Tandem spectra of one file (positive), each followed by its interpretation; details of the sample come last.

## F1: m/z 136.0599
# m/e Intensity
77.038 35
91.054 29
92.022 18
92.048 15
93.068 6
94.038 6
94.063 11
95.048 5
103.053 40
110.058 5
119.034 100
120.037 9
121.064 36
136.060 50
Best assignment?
The ion is C5H6N5+. Eluted at 0.3 min.

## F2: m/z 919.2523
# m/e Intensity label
303.049 100 C15H11O7+
304.052 19
465.102 15
466.103 4
757.199 18
758.203 7
919.252 12
Which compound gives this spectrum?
[M]+ of C42H47O23; a weak lead is Delphinidin-3-coumaroyl rutinoside-5-glucoside, CC1OC(OCC2OC(Oc3cc4c(OC5OC(CO)C(O)C(O)C5O)cc(O)cc4[o+]c3-c3cc(O)c(O)c(O)c3)C(O)C(O)C2O)C(O)C(O)C1OC(=O)C=Cc1ccc(O)cc1 or something close to it. Class: Flavonoids. Estimated probability 0.54. Eluted at 3.6 min.
Structure candidates for C42H47O23 [M]+, most likely first: 0.54 Delphinidin-3-coumaroyl rutinoside-5-glucoside, CC1OC(OCC2OC(Oc3cc4c(OC5OC(CO)C(O)C(O)C5O)cc(O)cc4[o+]c3-c3cc(O)c(O)c(O)c3)C(O)C(O)C2O)C(O)C(O)C1OC(=O)C=Cc1ccc(O)cc1; 0.04 CC1OC(OCC2OC(Oc3cc4c(OC5OC(CO)C(O)C(O)C5O)cc(O)cc4[o+]c3-c3cc(O)c(O)c(O)c3)C(O)C(O)C2O)C(O)C(OC(=O)C=Cc2ccc(O)cc2)C1O; 0.42 not listed

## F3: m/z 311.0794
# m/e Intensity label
92.048 17 C6H6N+
108.043 38 C6H6NO+
127.048 4
141.052 4
154.059 10 C6H8N3O2+
155.067 6
156.009 37 C6H6NO2S+
156.075 100 C6H10N3O2+
157.077 7
173.057 9
218.021 9 C6H8N3O4S+ (C6H7N lost)
230.078 4
245.102 10 C12H13N4O2+ (H2O2S lost)
311.079 15 precursor
Annotation?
Tentatively Sulfadimethoxine, COc1cc(NS(=O)(=O)c2ccc(N)cc2)nc(OC)n1 (C12H14N4O4S, [M+H]+). Class: Benzene and substituted derivatives. A better scan would help confirm this. Estimated probability 0.68. Eluted at 4.3 min.
Structure candidates for C12H14N4O4S [M+H]+, most likely first: 0.68 Sulfadimethoxine, COc1cc(NS(=O)(=O)c2ccc(N)cc2)nc(OC)n1; 0.08 sulphamoprine, COc1cc(OC)nc(NS(=O)(=O)c2ccc(N)cc2)n1; 0.04 Sulfadoxine, COc1ncnc(NS(=O)(=O)c2ccc(N)cc2)c1OC; 0.20 not listed

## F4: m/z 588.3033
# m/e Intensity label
123.040 4
165.053 5 C9H9O3+
222.111 98 C12H16NO3+
223.113 14
237.085 4 C11H13N2O4+
293.183 5 C16H25N2O3+
350.170 9
367.195 4
558.018 4
571.283 5
588.302 100 precursor
What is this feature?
[M+H]+ of C29H41N5O8; a weak lead is CC(C)C(NC(=O)C1CCCN1)C(=O)NC(CCC(=O)O)C(=O)N1CCCC1C(=O)NC(Cc1ccccc1)C(=O)O or something close to it. A better scan would help confirm this. Estimated probability 0.59. Eluted at 3.9 min.
Structure candidates for C29H41N5O8 [M+H]+, most likely first: 0.59 CC(C)C(NC(=O)C1CCCN1)C(=O)NC(CCC(=O)O)C(=O)N1CCCC1C(=O)NC(Cc1ccccc1)C(=O)O; 0.41 not listed

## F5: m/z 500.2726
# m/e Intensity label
120.965 38
123.041 36
123.077 15 C6H12NaO+
164.007 33
179.104 10
181.083 12
195.101 11 C11H15O3+
197.077 15
237.106 13
253.107 12
337.272 100 C21H37O3+
359.253 14 C21H36NaO3+
457.231 43 C21H39NaO7P+ (C2H5N lost)
500.272 19 precursor
What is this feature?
A weak lead: LPE 18:2, C23H44NO7P, [M+Na]+. Estimated probability 0.56. Eluted at 6.6 min.

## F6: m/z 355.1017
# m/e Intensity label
117.031 9 C8H5O+
135.042 14 C8H7O2+ (*C=Cc1ccc(O)c(O)c1)
145.027 17 C9H5O2+
163.037 100 C9H7O3+ caffeoyl acylium
164.041 9
222.109 4
Which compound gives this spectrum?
[M+H]+ of C16H18O9, probably Chlorogenic Acid, O=C(C=Cc1ccc(O)c(O)c1)OC1CC(O)(C(=O)O)CC(O)C1O. Class: Cinnamic acids and derivatives. Estimated probability 0.86. Eluted at 0.9 min.
Structure candidates for C16H18O9 [M+H]+, most likely first: 0.86 Chlorogenic Acid, O=C(C=Cc1ccc(O)c(O)c1)OC1CC(O)(C(=O)O)CC(O)C1O; 0.04 Cryptochlorogenic acid, O=C(C=Cc1ccc(O)c(O)c1)OC1C(O)CC(O)(C(=O)O)CC1O; 0.10 not listed

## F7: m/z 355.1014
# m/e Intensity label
117.031 5 C8H5O+
135.042 14 C8H7O2+ (*C=Cc1ccc(O)c(O)c1)
145.027 15 C9H5O2+
163.037 100 C9H7O3+ caffeoyl acylium
164.041 9
Which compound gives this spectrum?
[M+H]+ of C16H18O9, probably Chlorogenic Acid, O=C(C=Cc1ccc(O)c(O)c1)OC1CC(O)(C(=O)O)CC(O)C1O. Estimated probability 0.87. Eluted at 2.5 min.
Structure candidates for C16H18O9 [M+H]+, most likely first: 0.87 Chlorogenic Acid, O=C(C=Cc1ccc(O)c(O)c1)OC1CC(O)(C(=O)O)CC(O)C1O; 0.04 Cryptochlorogenic acid, O=C(C=Cc1ccc(O)c(O)c1)OC1C(O)CC(O)(C(=O)O)CC1O; 0.09 not listed

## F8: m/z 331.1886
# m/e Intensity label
173.058 21 C11H9O2+
187.076 10 C12H11O2+
191.106 31 C12H15O2+
197.094 20 C14H13O+
203.105 16 C13H15O2+
205.119 15 C13H17O2+
215.105 100 C14H15O2+
217.121 10 C14H17O2+
225.126 38 C16H17O+
229.120 20 C15H17O2+
243.136 34 C16H19O2+ (C4H8O2 lost)
245.150 10 C16H21O2+ (C4H6O2 lost)
267.173 49 C19H23O+ (CH2O2 + H2O lost)
285.184 76 C19H25O2+ (CH2O2 lost)
What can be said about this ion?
Best ion formula, uncertain: C20H27O4+. A better scan would help confirm this. Estimated probability 0.68. Eluted at 6.6 min.
Structure candidates for C20H26O4 [M+H]+, most likely first: 0.33 Carnosol, CC(C)c1cc2c(c(O)c1O)C13CCCC(C)(C)C1CC2OC3=O; 0.04 CC(C)c1cc(O)c2c(c1O)C1CC3C(C)(C)CCCC23C(=O)O1; 0.03 CC(C)c1cc2c(c(O)c1O)C1C3CCC(C)(C)C1CC2OC3=O; 0.60 not listed

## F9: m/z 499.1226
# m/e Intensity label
135.043 6 C8H7O2+
145.027 6 C9H5O2+
163.037 100 C9H7O3+
164.040 13
319.080 12 C16H15O7+
What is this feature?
Tentatively Isochlorogenic acid A, O=C(C=Cc1ccc(O)c(O)c1)OC1CC(O)(C(=O)O)CC(OC(=O)C=Cc2ccc(O)c(O)c2)C1O (C25H24O12, [M+H-H2O]+). Class: Organooxygen compounds. Estimated probability 0.58. Eluted at 4.0 min.
Structure candidates, most likely first: 0.58 Isochlorogenic acid A, O=C(C=Cc1ccc(O)c(O)c1)OC1CC(O)(C(=O)O)CC(OC(=O)C=Cc2ccc(O)c(O)c2)C1O as [M+H-H2O]+; 0.06 3,4-di-O-caffeoylquinic acid, O=C(C=Cc1ccc(O)c(O)c1)OC1CC(O)(C(=O)O)CC(O)C1OC(=O)C=Cc1ccc(O)c(O)c1 as [M+H-H2O]+; 0.06 Cynarin, O=C(C=Cc1ccc(O)c(O)c1)OC1CC(OC(=O)C=Cc2ccc(O)c(O)c2)(C(=O)O)CC(O)C1O as [M+H-H2O]+; 0.05 3,4-Dicaffeoyl-1,5-quinolactone, O=C(C=Cc1ccc(O)c(O)c1)OC1CC2(O)CC(OC2=O)C1OC(=O)C=Cc1ccc(O)c(O)c1 as [M+H]+; 0.25 not listed

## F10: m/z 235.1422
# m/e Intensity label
91.053 11 C7H7+
119.047 41 C8H7O+
147.042 100 C9H7O2+ (C4H12N2 lost)
148.045 8
163.037 5
Annotation?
Tentatively Coumaroyl putrescin, NCCCCNC(=O)C=Cc1ccc(O)cc1 (C13H18N2O2, [M+H]+). Class: Cinnamic acids and derivatives. Estimated probability 0.58. Eluted at 0.8 min.
Structure candidates for C13H18N2O2 [M+H]+, most likely first: 0.58 Coumaroyl putrescin, NCCCCNC(=O)C=Cc1ccc(O)cc1; 0.42 not listed

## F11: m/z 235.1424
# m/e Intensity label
91.053 10 C7H7+
119.047 36 C8H7O+
120.051 3
147.042 100 C9H7O2+ (C4H12N2 lost)
148.046 6
What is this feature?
Tentatively Coumaroyl putrescin, NCCCCNC(=O)C=Cc1ccc(O)cc1 (C13H18N2O2, [M+H]+). Class: Cinnamic acids and derivatives. Estimated probability 0.58. Eluted at 1.4 min.
Structure candidates for C13H18N2O2 [M+H]+, most likely first: 0.58 Coumaroyl putrescin, NCCCCNC(=O)C=Cc1ccc(O)cc1; 0.42 not listed

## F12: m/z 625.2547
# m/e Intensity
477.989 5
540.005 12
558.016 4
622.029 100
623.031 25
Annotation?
Best ion formula, uncertain: C36H37N2O8+. A better scan would help confirm this. Some main peaks are unassigned, so the spectrum may be mixed. Eluted at 5.3 min.

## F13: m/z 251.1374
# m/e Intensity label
89.037 4
117.031 12 C8H5O+
135.042 30 C8H7O2+ (*C=Cc1ccc(O)c(O)c1)
145.027 23
163.037 100 C9H7O3+ caffeoyl acylium
164.041 8
Best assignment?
[M+H]+ of C13H18N2O3, probably Caffeoyl putrescin, NCCCCNC(=O)C=Cc1ccc(O)c(O)c1. Class: Cinnamic acids and derivatives. Estimated probability 0.88. Eluted at 0.8 min.
Structure candidates for C13H18N2O3 [M+H]+, most likely first: 0.88 Caffeoyl putrescin, NCCCCNC(=O)C=Cc1ccc(O)c(O)c1; 0.12 not listed

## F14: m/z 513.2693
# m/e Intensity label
155.116 3 C8H15N2O+
163.037 5 C9H7O3+
326.100 5 C18H16NO5+
328.117 4 C18H18NO5+
340.081 4 C18H14NO6+
368.113 5 C20H18NO6+
414.201 18
415.206 3
425.169 7 C23H25N2O6+ (C4H12N2 lost)
426.177 2
495.260 5 C27H35N4O5+ (H2O lost)
496.246 9
497.251 2
513.270 100 precursor
What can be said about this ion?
Likely formula C27H36N4O6 ([M+H]+, ion C27H37N4O6+). Estimated probability 0.74. Eluted at 4.0 min.

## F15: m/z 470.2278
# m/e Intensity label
123.042 10
163.037 5 C9H7O3+
165.053 11 C9H9O3+
222.111 100 C12H16NO3+
223.114 5
236.126 7 C13H18NO3+
293.184 5
310.212 4
470.227 10 precursor
Best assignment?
Likely formula C25H31N3O6 ([M+H]+, ion C25H32N3O6+). A better scan would help confirm this. Estimated probability 0.88. Eluted at 3.3 min.

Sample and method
Source given for the study: food metagenome
MS platform: maXis
Study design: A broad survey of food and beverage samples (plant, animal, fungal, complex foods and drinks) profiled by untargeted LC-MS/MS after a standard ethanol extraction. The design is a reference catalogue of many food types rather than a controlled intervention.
Run details: material: not entered; method: C18 reverse phase UHPLC, ESI positive, Bruker maXis impact HD
Project: GFOP - Food - Beverage - Data set 1
Repository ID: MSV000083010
